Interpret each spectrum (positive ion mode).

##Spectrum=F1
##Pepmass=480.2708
98.987/50
168.039/39
308.293/999 [C20H38NO+ (loss of C2H5O7P)]
309.298/186
310.302/64
337.273/84 [C21H37O3+ (loss of CH6NO5P)]
399.331/48
445.345/186
460.281/55
477.257/56
Call: Tentative composition C22H43NO8P+. This ion alone may not settle the call. tR 6.6 min.

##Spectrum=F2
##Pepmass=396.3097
118.049/999 [C4H8NO3+]
317.280/204
331.216/169
339.253/194 [C20H35O4+ (loss of C3H7N)]
396.310/315 [precursor]
Call: Tentative composition C23H42NO4+. A better scan would help confirm this. tR 6.8 min.

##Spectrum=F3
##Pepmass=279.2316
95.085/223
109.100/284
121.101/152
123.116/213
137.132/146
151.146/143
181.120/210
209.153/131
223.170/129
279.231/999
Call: The ion is C18H31O2+. tR 6.7 min.

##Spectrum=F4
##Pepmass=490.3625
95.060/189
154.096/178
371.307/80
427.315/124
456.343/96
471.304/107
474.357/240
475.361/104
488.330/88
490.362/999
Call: By mass alone: 95.060 C5H7N2+. Formula: undetermined. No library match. tR 5.4 min.

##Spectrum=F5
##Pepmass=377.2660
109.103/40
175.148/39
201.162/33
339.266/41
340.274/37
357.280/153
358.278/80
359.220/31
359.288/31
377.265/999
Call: Tentative composition C21H38NaO4+. This ion alone may not settle the call. tR 6.1 min.

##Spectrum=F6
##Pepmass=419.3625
328.263/35
356.328/38
384.326/93 [C26H42NO+ (loss of H2O + NH3)]
385.333/36
387.334/39
401.352/999 [C26H45N2O+ (loss of H2O)]
402.356/360
403.363/52
417.261/66
419.362/136 [precursor]
Call: Tentative composition C26H47N2O2+. tR 6.8 min.

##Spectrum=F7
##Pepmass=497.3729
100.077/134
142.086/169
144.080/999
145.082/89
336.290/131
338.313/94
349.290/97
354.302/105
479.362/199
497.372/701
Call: Mass differences fit H2O to 479.362. By mass alone: 144.080 C10H10N+. Formula: undetermined. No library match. tR 6.4 min.

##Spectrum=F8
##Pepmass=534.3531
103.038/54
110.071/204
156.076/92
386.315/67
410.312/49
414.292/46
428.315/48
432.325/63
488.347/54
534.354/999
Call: Mass differences fit CH2O2 to 488.347. By mass alone: 156.076 C6H10N3O2+, 110.071 C5H8N3+, 103.038 C4H7O3+. Often a marker: 110.071 (histidine immonium); isomers are possible. Formula: undetermined. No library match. tR 5.3 min.

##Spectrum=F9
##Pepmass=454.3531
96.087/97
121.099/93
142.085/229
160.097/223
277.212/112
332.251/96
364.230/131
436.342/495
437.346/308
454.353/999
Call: Tentative composition C26H48NO5+. tR 5.4 min.

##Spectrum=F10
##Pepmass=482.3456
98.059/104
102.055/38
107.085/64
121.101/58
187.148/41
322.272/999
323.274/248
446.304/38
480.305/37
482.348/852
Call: Ranked ion formulas (unconfirmed): C27H48NO6+ (score 0.68, explains 73%). The first would be C27H47NO6 as [M+H]+. If C27H48NO6+: main product ions: 322.272 C20H36NO2+, 187.148 C14H19+, 121.101 C9H13+, 107.085 C8H11+, 98.059 C5H8NO+. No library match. tR 5.7 min.

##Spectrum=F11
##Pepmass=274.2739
109.102/48 [C8H13+ (loss of C8H23NO2)]
221.225/36
226.254/175 [C15H32N+ (loss of CH4O2)]
227.255/42
238.252/145 [C16H32N+ (loss of 2 H2O)]
239.255/37
256.263/999 [C16H34NO+ (loss of H2O)]
257.266/279
258.271/51
274.273/519 [precursor]
Call: Tentatively Lauryldiethanolamine, CCCCCCCCCCCCN(CCO)CCO or a related isomer (C16H35NO2, [M+H]+). tR 5.5 min.
Structure candidates for C16H35NO2 [M+H]+, most likely first: Lauryldiethanolamine, CCCCCCCCCCCCN(CCO)CCO 0.66 | something else 0.34

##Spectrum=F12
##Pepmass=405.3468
95.084/47
122.059/111
150.092/55 [C9H12NO+]
328.264/51 [C22H34NO+ (loss of C3H11NO)]
370.310/365 [C25H40NO+ (loss of H2O + NH3)]
371.314/79
372.319/42
387.336/999 [C25H43N2O+ (loss of H2O)]
388.339/305
389.350/127
Call: Tentative composition C25H45N2O2+. This ion alone may not settle the call. tR 6.5 min.

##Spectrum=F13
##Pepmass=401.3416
145.101/133 [C11H13+]
159.117/255 [C12H15+]
187.145/170
199.146/143
227.180/117 [C17H23+ (loss of C10H22O2)]
255.210/199 [C19H27+ (loss of C8H18O2)]
365.322/217 [C27H41+ (loss of 2 H2O)]
383.330/999 [C27H43O+ (loss of H2O)]
384.335/317
401.345/430 [precursor]
Call: C27H45O2+; most likely C27H44O2 as [M+H]+. No structure assigned. Class: Steroids and steroid derivatives. tR 6.4 min.
Structure candidates, most likely first: alfacalcidol, C=C1C(=CC=C2CCCC3(C)C2CCC3C(C)CCCC(C)C)CC(O)CC1O as [M+H]+ 0.18 | cholesta-5,7-dien-3beta,25-diol, CC(CCCC(C)(C)O)C1CCC2C3=CC=C4CC(O)CCC4(C)C3CCC21C as [M+H]+ 0.07 | 5beta-cholestane-3alpha,7alpha,12alpha,26-tetrol, CC(CO)CCCC(C)C1CCC2C3C(O)CC4CC(O)CCC4(C)C3CC(O)C12C as [M+H-2H2O]+ 0.04 | something else 0.71

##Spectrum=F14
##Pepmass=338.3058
109.100/21
121.104/22
263.235/31 [C18H31O+ (loss of C3H9NO)]
303.267/57 [C21H35O+ (loss of H2O + NH3)]
320.294/287 [C21H38NO+ (loss of H2O)]
320.338/20
321.297/82
336.188/21
336.252/22
338.305/999 [precursor]
Call: Tentative composition C21H40NO2+. This ion alone may not settle the call. tR 6.7 min.

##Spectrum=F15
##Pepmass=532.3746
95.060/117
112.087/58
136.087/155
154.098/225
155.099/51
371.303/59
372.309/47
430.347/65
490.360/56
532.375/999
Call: By mass alone: 95.060 C5H7N2+. Formula: undetermined. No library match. tR 5.8 min.

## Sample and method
Sample origin: Homo sapiens
Mass spectrometer: maXis
Study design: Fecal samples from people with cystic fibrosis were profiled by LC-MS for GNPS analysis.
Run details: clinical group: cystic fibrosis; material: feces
Study: CF Fecal study
